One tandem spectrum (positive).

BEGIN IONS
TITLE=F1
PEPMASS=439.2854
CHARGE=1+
90.977 1
144.081 58 C10H10N+
153.139 34 C9H17N2+
296.212 53 C19H26N3+
439.285 100 precursor
END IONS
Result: Tentatively CCC1CN2CCc3c([nH]c4ccccc34)C2CC1CC1Cc2[nH]c3ccccc3c2CN1 (C29H34N4, [M+H]+). Estimated probability 0.52. Elutes at 5.5 min.
Ranked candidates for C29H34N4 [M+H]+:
  CCC1CN2CCc3c([nH]c4ccccc34)C2CC1CC1Cc2[nH]c3ccccc3c2CN1: 52%
  Ochrolifuanine A, CCC1CN2CCc3c([nH]c4ccccc34)C2CC1CC1NCCc2c1[nH]c1ccccc21: 6%
  something else: 42%

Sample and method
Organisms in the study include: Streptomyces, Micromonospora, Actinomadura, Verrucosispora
Mass spectrometer: Q Exactive
Preparation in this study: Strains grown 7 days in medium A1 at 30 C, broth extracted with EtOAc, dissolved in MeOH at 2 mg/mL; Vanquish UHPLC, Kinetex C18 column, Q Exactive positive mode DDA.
Sample metadata: strain: PTE-083; material: bacterial culture crude extract; medium: medium A1; extract: ethyl acetate; time: 7 days; method: Q Exactive, C18, positive mode
Study: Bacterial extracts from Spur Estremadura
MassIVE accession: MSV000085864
